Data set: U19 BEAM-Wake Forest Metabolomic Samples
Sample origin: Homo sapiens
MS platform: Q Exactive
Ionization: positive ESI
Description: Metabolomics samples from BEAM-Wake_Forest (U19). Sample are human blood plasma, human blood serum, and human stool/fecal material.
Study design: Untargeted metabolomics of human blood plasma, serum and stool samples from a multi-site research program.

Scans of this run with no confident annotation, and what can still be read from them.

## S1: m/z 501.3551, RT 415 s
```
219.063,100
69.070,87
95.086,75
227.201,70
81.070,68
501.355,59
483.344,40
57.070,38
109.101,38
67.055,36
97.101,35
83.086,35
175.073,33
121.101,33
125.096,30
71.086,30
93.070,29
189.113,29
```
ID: Formula candidates: C29H50NaO5+ 0.32. Losses from the precursor: H2O to 483.344. Small ions: 125.096 C8H13O+, 121.101 C9H13+, 109.101 C8H13+, 97.101 C7H13+, 95.086 C7H11+, 93.070 C7H9+, 83.086 C6H11+, 81.070 C6H9+, 71.086 C5H11+, 69.070 C5H9+, 67.055 C5H7+, 57.070 C4H9+.

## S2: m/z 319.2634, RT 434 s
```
184.889,100
95.086,24 [C7H11+]
121.102,21 [C9H13+ loss of C12H22O2]
97.065,20 [C6H9O+]
319.264,20 [C21H35O2+ precursor]
81.070,17 [C6H9+]
109.101,16 [C8H13+]
287.238,15 [C20H31O+ loss of CH4O]
101.060,14 [C5H9O2+]
269.226,12 [C20H29+ loss of CH6O2]
57.070,12 [C4H9+]
189.128,12 [C13H17O+ loss of C8H18O]
93.070,12 [C7H9+]
245.227,12 [C18H29+ loss of C3H6O2]
69.070,12 [C5H9+]
252.877,11
135.117,11 [C10H15+ loss of C11H20O2]
113.060,11 [C6H9O2+]
```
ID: Composition C21H35O2+; not identified further. (p = 0.98)

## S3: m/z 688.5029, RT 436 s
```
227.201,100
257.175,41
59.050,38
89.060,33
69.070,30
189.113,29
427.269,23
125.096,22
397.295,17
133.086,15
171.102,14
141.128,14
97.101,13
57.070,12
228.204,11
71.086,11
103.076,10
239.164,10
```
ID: Small ions: 171.102 C9H15O3+, 141.128 C9H17O+, 133.086 C6H13O3+, 125.096 C8H13O+, 103.076 C5H11O2+, 97.101 C7H13+, 89.060 C4H9O2+, 71.086 C5H11+, 69.070 C5H9+, 59.050 C3H7O+, 57.070 C4H9+. Commonly read as 89.060 (polyethylene glycol unit), though other structures fit.

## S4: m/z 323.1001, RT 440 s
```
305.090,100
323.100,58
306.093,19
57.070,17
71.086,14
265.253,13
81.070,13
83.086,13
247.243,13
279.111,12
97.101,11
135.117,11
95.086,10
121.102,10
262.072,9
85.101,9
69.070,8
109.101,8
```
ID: Formula candidates: C11H20N2O7P+ 0.56; C16H16N2NaO4+ 0.38. Top candidate: [M+H]+ of C11H19N2O7P. Under C11H20N2O7P+: fragment formulas: 305.090 C11H18N2O6P+, 279.111 C10H20N2O5P+, 135.117 C10H15+, 121.102 C9H13+, 109.101 C8H13+, 97.101 C7H13+, 95.086 C7H11+, 85.101 C6H13+, 83.086 C6H11+, 81.070 C6H9+, 71.086 C5H11+, 69.070 C5H9+, 57.070 C4H9+. Losses from the precursor: H2O to 305.090, CO2 to 279.111.

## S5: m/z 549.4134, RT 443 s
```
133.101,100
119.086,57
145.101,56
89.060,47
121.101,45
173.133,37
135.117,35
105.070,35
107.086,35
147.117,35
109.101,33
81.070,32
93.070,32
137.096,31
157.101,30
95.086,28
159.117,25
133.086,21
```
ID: Small ions: 173.133 C13H17+, 159.117 C12H15+, 157.101 C12H13+, 147.117 C11H15+, 145.101 C11H13+, 137.096 C9H13O+, 135.117 C10H15+, 133.101 C10H13+, 133.086 C6H13O3+, 121.101 C9H13+, 119.086 C9H11+, 109.101 C8H13+, 107.086 C8H11+, 105.070 C8H9+, 95.086 C7H11+, 93.070 C7H9+, 89.060 C4H9O2+, 81.070 C6H9+. Commonly read as 133.086 (polyethylene glycol unit), 89.060 (polyethylene glycol unit), though other structures fit.

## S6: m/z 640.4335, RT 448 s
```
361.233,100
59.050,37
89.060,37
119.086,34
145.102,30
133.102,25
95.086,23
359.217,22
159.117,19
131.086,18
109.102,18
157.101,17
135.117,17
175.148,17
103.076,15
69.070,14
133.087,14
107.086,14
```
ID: Small ions: 159.117 C12H15+, 157.101 C12H13+, 145.102 C11H13+, 135.117 C10H15+, 133.102 C10H13+, 133.087 C6H13O3+, 131.086 C10H11+, 119.086 C9H11+, 109.102 C8H13+, 107.086 C8H11+, 103.076 C5H11O2+, 95.086 C7H11+, 89.060 C4H9O2+, 69.070 C5H9+, 59.050 C3H7O+. Commonly read as 89.060 (polyethylene glycol unit), though other structures fit.

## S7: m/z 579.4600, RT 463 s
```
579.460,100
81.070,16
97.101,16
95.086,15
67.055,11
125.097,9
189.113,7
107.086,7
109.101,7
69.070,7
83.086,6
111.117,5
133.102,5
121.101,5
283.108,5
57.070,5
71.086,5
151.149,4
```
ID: Formula candidates: C33H64NaO6+ 0.10. Small ions: 151.149 C11H19+, 133.102 C10H13+, 125.097 C8H13O+, 121.101 C9H13+, 111.117 C8H15+, 109.101 C8H13+, 107.086 C8H11+, 97.101 C7H13+, 95.086 C7H11+, 83.086 C6H11+, 81.070 C6H9+, 71.086 C5H11+, 69.070 C5H9+, 67.055 C5H7+, 57.070 C4H9+.

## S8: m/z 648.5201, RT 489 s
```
337.274,100 [C21H37O3+]
95.086,74 [C7H11+]
81.070,66 [C6H9+]
67.055,49 [C5H7+]
109.101,34 [C8H13+]
133.102,33 [C10H13+]
147.117,33 [C11H15+]
217.195,33 [C16H25+]
119.086,32 [C9H11+]
121.102,31 [C9H13+]
93.070,30 [C7H9+]
71.050,26 [C4H7O+]
161.133,25 [C12H17+]
135.117,24 [C10H15+]
338.277,24
107.086,23 [C8H11+]
123.117,22 [C9H15+]
69.070,21 [C5H9+]
```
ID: Ion formula probably C39H70NO6+.

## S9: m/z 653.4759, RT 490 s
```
317.209,100 [C18H30NaO3+]
653.475,42 [C39H66NaO6+ precursor]
318.212,20
59.050,11 [C3H7O+]
89.060,10
67.055,7 [C5H7+]
91.890,6
81.070,6 [C6H9+]
397.880,6
103.967,6
460.238,6
125.960,6
91.887,5
352.049,5
233.149,5
152.920,5
126.889,5
55.055,4 [C4H7+]
```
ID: Ion formula probably C39H66NaO6+.

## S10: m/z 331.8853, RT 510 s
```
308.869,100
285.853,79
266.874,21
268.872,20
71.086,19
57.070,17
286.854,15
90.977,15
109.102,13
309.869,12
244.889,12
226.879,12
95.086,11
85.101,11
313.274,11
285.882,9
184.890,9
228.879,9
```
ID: Reads as inorganic or metal-containing ion. (p = 0.65)

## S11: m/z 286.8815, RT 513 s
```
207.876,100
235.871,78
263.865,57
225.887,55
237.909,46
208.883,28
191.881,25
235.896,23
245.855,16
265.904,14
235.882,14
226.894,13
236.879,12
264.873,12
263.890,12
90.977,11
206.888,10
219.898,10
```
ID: Reads as inorganic or metal-containing ion. (p = 0.65)

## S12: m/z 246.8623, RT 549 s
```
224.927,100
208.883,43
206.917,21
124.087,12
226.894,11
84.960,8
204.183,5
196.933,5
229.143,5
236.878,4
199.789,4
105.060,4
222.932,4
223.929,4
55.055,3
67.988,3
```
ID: Reads as inorganic or metal-containing ion. (p = 0.80)

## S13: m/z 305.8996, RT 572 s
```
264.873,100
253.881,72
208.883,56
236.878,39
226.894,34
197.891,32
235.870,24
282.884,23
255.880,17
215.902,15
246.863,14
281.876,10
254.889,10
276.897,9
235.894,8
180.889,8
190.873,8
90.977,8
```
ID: Reads as inorganic or metal-containing ion. (p = 0.80)

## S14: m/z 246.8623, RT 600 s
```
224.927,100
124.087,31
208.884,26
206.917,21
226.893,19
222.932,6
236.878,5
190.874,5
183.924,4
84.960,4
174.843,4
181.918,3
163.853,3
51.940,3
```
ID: Reads as inorganic or metal-containing ion. (p = 0.80)
